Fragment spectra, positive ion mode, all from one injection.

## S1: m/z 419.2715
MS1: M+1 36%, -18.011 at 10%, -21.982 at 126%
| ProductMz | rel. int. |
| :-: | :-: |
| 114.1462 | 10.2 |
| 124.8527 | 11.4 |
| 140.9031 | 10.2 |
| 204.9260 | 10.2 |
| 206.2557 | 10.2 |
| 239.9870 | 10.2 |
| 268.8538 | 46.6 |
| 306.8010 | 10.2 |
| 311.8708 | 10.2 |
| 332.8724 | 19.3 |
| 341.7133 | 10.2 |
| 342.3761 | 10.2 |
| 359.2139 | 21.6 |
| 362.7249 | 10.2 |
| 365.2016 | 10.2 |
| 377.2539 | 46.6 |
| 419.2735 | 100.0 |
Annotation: Tentative composition C23H40NaO5+. This ion alone may not settle the call. Some main peaks are unassigned, so the spectrum may be mixed. Retention 23.5 min. Collision energy 20.

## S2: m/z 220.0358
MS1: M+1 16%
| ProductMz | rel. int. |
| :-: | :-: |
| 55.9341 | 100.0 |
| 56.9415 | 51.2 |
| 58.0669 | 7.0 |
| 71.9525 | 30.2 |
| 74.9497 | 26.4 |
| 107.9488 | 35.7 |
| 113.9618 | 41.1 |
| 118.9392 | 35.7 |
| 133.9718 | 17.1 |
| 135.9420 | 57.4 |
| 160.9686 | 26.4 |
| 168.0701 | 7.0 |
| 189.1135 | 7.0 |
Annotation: Reads as inorganic or metal-containing ion. Confidence 0.65. Retention 23.5 min. Collision energy 20.

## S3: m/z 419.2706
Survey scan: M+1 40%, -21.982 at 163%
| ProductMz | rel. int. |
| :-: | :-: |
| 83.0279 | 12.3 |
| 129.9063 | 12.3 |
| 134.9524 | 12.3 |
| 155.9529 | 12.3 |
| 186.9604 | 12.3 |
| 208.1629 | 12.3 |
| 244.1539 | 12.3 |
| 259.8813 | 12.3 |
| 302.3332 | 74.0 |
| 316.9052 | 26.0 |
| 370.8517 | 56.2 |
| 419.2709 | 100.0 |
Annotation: Tentative composition C23H40NaO5+. This ion alone may not settle the call. Some main peaks are unassigned, so the spectrum may be mixed. Retention 23.5 min. Collision energy 20.

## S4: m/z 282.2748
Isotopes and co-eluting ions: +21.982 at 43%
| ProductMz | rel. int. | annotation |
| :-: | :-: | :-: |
| 43.0537 | 20.3 | C3H7+ |
| 44.9825 | 27.1 |  |
| 45.0326 | 100.0 | C2H5O+ |
| 46.0641 | 40.6 | C2H8N+ |
| 55.0529 | 28.6 | C4H7+ |
| 57.0685 | 68.8 | C4H9+ |
| 87.0433 | 18.2 |  |
| 115.9584 | 17.7 |  |
| 134.0774 | 4.7 |  |
| 136.9522 | 13.0 |  |
| 208.7597 | 4.7 |  |
| 227.8344 | 4.7 |  |
| 237.9510 | 4.7 |  |
Annotation: Tentative composition C18H36NO+. This scan alone may not settle the call. Confidence 0.90. Retention 23.5 min. Collision energy 20.

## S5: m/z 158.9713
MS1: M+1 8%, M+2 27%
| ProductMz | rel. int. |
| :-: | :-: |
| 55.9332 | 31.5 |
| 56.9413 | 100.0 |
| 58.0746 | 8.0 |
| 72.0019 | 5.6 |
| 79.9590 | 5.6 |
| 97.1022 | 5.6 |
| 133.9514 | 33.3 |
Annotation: Reads as inorganic or metal-containing ion. Confidence 0.65. Retention 23.5 min. Collision energy 20.

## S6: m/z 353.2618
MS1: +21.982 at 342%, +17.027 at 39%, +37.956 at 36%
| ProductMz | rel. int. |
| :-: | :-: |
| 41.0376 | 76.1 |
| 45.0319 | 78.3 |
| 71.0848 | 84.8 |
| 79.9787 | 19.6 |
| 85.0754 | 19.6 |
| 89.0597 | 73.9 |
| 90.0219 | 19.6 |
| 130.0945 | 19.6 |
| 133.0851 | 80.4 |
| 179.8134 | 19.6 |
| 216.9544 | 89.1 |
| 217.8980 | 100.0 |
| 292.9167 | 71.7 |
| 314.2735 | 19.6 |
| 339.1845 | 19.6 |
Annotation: By mass alone: 89.0597 C4H9O2+, 85.0754 C4H9N2+, 71.0848 C5H11+, 45.0319 C2H5O+, 41.0376 C3H5+. Formula: undetermined. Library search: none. Retention 23.5 min. Collision energy 20.

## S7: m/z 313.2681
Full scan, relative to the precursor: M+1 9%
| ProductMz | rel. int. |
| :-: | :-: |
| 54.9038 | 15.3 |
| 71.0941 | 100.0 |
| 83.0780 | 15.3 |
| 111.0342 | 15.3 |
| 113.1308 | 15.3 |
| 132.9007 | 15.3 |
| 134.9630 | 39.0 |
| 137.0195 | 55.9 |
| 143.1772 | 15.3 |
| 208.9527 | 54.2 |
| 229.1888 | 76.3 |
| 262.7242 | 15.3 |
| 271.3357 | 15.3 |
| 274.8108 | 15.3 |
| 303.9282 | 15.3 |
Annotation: Tentative composition C19H37O3+. This scan alone may not settle the call. Some main peaks are unassigned, so the spectrum may be mixed. Retention 23.5 min. Collision energy 20.

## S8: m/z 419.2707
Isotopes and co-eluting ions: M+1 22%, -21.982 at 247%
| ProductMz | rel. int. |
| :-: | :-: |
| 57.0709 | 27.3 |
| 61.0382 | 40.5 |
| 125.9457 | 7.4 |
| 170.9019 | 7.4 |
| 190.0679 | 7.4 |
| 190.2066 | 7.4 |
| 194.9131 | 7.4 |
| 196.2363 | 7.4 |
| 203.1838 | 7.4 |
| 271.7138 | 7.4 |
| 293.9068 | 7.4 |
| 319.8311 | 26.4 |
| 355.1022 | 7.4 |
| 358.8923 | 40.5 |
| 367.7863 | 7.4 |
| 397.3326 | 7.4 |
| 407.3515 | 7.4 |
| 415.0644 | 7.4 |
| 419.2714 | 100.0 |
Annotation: Tentative composition C23H40NaO5+. This ion alone may not settle the call. Retention 23.5 min. Collision energy 20.

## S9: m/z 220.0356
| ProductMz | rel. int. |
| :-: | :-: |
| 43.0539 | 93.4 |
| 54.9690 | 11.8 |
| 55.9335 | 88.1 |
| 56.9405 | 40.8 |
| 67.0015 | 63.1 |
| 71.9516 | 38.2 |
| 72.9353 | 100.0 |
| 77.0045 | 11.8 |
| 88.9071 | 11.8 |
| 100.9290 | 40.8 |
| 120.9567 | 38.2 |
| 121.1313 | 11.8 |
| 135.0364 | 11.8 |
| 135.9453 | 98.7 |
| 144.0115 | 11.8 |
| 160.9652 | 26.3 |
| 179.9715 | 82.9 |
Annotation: Reads as inorganic or metal-containing ion. Confidence 0.65. Retention 23.5 min. Collision energy 20.

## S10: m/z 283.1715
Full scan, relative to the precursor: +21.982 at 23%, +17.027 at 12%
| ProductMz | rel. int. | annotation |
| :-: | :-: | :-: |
| 43.0568 | 11.0 |  |
| 44.0126 | 15.8 |  |
| 45.0328 | 100.0 | C2H5O+ |
| 50.8966 | 2.7 |  |
| 54.0037 | 2.7 |  |
| 55.0539 | 8.3 | C4H7+ |
| 57.0699 | 10.1 | C4H9+ |
| 57.9519 | 2.7 |  |
| 69.0691 | 10.1 | C5H9+ |
| 99.9463 | 15.5 |  |
| 117.0531 | 11.3 | C5H9O3+ |
| 139.1106 | 11.0 | C9H15O+ |
| 142.9779 | 11.3 |  |
| 188.2003 | 2.7 |  |
| 214.9639 | 2.7 |  |
| 221.8765 | 2.7 |  |
| 235.2578 | 2.7 |  |
Annotation: Ion C12H27O7+, likely [M+H]+ of C12H26O7; structure open. This scan alone may not settle the call. Confidence 0.74. Retention 23.5 min. Collision energy 20.
Candidates for C12H26O7 [M+H]+, with the chance of each: Hexaethylene glycol, OCCOCCOCCOCCOCCOCCO (35%); other (65%)

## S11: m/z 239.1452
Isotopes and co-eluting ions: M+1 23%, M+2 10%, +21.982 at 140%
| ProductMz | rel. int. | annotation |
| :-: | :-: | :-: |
| 45.0327 | 100.0 | C2H5O+ |
| 73.0278 | 80.0 | C3H5O2+ |
| 89.0610 | 38.3 | C4H9O2+ |
| 155.0317 | 7.5 |  |
| 164.9816 | 19.2 |  |
| 170.1508 | 7.5 |  |
| 209.9601 | 33.3 |  |
| 223.0016 | 7.5 |  |
Annotation: Ion C10H23O6+, likely [M+H]+ of C10H22O6; structure open. This scan alone may not settle the call. Confidence 0.92. Retention 23.5 min. Collision energy 20.
Candidates for C10H22O6 [M+H]+, with the chance of each: pentaethylene glycol, OCCOCCOCCOCCOCCO (46%); other (54%)

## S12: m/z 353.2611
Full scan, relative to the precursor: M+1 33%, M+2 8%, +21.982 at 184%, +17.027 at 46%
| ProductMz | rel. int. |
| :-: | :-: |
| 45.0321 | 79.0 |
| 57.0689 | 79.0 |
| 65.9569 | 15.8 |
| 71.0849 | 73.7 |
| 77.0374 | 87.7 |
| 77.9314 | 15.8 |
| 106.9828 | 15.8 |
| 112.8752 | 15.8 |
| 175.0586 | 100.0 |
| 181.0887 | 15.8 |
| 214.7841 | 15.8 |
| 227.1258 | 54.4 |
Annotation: By mass alone: 71.0849 C5H11+, 57.0689 C4H9+, 45.0321 C2H5O+. Formula: undetermined. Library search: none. Retention 23.5 min. Collision energy 20.

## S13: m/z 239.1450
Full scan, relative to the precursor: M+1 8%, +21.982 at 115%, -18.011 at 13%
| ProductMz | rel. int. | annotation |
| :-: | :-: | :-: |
| 43.0166 | 18.0 | C2H3O+ |
| 45.0328 | 100.0 | C2H5O+ |
| 45.9279 | 3.4 |  |
| 70.0811 | 3.4 |  |
| 109.9735 | 3.4 |  |
| 114.0958 | 3.4 |  |
| 126.0140 | 12.8 |  |
| 134.9575 | 13.5 |  |
| 137.9818 | 3.4 |  |
| 145.9646 | 3.8 |  |
| 164.9811 | 3.8 |  |
| 174.0705 | 3.4 |  |
| 178.8789 | 3.4 |  |
| 197.0233 | 12.4 |  |
Annotation: Ion C10H23O6+, likely [M+H]+ of C10H22O6; structure open. This scan alone may not settle the call. Confidence 0.92. Retention 23.5 min. Collision energy 20.
Candidates for C10H22O6 [M+H]+, with the chance of each: pentaethylene glycol, OCCOCCOCCOCCOCCO (46%); other (54%)

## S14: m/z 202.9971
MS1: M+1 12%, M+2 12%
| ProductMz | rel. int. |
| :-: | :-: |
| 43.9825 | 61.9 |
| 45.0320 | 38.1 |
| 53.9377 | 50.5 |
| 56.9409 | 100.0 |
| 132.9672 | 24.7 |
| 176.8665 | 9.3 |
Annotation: Reads as inorganic or metal-containing ion. Confidence 0.65. Retention 23.5 min. Collision energy 20.

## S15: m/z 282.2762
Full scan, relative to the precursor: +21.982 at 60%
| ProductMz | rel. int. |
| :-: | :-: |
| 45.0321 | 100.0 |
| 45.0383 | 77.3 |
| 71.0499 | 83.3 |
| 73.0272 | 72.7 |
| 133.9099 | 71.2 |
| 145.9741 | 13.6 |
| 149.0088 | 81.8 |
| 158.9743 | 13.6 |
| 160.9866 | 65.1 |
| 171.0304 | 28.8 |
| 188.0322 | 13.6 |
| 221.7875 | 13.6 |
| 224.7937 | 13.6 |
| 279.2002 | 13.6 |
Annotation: Tentative composition C18H36NO+. This scan alone may not settle the call. Some main peaks are unassigned, so the spectrum may be mixed. Retention 23.5 min. Collision energy 20.

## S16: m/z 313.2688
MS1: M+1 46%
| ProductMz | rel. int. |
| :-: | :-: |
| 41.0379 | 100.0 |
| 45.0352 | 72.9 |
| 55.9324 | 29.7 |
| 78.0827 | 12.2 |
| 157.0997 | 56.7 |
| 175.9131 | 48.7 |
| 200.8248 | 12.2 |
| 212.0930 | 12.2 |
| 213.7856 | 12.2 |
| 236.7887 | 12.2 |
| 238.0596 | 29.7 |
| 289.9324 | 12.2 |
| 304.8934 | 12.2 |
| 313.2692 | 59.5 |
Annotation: Tentative composition C19H37O3+. This scan alone may not settle the call. Retention 23.5 min. Collision energy 20.

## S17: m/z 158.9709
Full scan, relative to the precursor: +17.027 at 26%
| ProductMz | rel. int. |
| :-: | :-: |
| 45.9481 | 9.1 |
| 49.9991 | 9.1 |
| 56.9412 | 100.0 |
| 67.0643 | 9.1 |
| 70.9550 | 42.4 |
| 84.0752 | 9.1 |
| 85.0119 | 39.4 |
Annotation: Probably not a sample metabolite as such: iron adduct ion, FeC4H7O3+. This scan alone may not settle the call. Confidence 0.90. Retention 23.5 min. Collision energy 20.

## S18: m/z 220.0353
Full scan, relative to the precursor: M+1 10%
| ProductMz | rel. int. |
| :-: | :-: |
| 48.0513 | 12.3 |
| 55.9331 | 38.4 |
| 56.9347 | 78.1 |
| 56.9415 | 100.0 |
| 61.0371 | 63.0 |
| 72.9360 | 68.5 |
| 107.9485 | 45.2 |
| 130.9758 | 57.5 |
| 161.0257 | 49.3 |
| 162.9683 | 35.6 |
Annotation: Reads as inorganic or metal-containing ion. Confidence 0.65. Retention 23.5 min. Collision energy 20.

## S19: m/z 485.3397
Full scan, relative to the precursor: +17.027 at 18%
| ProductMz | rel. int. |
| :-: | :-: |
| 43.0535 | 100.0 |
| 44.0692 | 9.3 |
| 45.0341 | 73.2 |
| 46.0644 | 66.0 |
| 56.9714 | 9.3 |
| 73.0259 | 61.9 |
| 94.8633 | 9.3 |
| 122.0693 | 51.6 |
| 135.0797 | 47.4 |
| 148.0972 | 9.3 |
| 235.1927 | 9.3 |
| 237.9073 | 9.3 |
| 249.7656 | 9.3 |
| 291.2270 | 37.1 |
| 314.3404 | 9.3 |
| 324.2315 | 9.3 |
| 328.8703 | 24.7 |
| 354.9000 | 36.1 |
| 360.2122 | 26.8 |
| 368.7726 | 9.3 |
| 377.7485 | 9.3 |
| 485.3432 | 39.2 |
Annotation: By mass alone: 46.0644 C2H8N+, 45.0341 C2H5O+, 43.0535 C3H7+. Formula: undetermined. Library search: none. Retention 23.5 min. Collision energy 20.

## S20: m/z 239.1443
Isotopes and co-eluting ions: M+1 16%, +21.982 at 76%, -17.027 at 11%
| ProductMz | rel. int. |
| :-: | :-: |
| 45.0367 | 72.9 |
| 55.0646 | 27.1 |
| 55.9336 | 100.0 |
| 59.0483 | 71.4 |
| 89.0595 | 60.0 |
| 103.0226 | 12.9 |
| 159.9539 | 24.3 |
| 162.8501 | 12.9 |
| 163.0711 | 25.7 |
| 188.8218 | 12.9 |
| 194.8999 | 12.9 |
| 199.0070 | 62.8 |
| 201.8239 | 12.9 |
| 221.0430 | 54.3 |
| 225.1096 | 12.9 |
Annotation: Ion formula C10H23O6+; adduct and structure open. This scan alone may not settle the call. Some main peaks are unassigned, so the spectrum may be mixed. Retention 23.5 min. Collision energy 20.

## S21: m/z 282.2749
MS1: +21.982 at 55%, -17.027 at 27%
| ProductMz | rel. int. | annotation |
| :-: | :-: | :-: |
| 43.0538 | 62.8 | C3H7+ |
| 45.0331 | 100.0 | C2H5O+ |
| 45.0408 | 34.3 |  |
| 53.0369 | 50.5 | C4H5+ |
| 55.0531 | 65.7 | C4H7+ |
| 69.0693 | 67.6 | C5H9+ |
| 138.1314 | 8.6 |  |
| 138.8361 | 8.6 |  |
| 161.9671 | 25.7 |  |
| 182.1499 | 8.6 |  |
| 220.9784 | 8.6 |  |
| 243.9526 | 8.6 |  |
| 244.7634 | 8.6 |  |
| 245.7874 | 8.6 |  |
| 265.2473 | 35.2 |  |
| 270.8388 | 8.6 |  |
Annotation: Tentative composition C18H36NO+. This scan alone may not settle the call. Confidence 0.90. Retention 23.5 min. Collision energy 20.

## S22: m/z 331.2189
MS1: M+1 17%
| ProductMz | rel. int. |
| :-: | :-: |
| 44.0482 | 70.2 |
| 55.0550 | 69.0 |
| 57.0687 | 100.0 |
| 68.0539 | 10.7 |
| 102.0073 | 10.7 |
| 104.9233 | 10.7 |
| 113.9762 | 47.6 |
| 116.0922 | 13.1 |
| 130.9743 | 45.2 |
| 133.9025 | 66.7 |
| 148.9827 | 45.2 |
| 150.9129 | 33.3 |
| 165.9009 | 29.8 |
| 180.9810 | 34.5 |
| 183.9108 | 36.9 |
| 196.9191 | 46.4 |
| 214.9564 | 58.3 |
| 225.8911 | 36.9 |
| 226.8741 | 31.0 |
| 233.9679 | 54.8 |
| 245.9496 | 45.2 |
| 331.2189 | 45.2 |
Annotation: By mass alone: 57.0687 C4H9+, 55.0550 C4H7+, 44.0482 C2H6N+. Formula: undetermined. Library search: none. Retention 23.5 min. Collision energy 20.

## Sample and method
Source: Homo sapiens
Acquired on: Bruker TIMS tof MS
Preparation in this study: Urine centrifuged, passed through 10 kDa FASP membrane (filtrate and residue collected) or left untreated, water-diluted; reversed-phase C18 LC, Bruker timsTOF/QTOF, positive mode, auto-MS/MS.
Extract: untreated raw urine
Material: urine
This injection: chromatography: Reversed phase; Bruker Intensity Solo 1.8 C18-2 (2.1 × 100 mm 1.8 μm 90 Å); sample source: Urine; factor: Metabolite peak Area
Project: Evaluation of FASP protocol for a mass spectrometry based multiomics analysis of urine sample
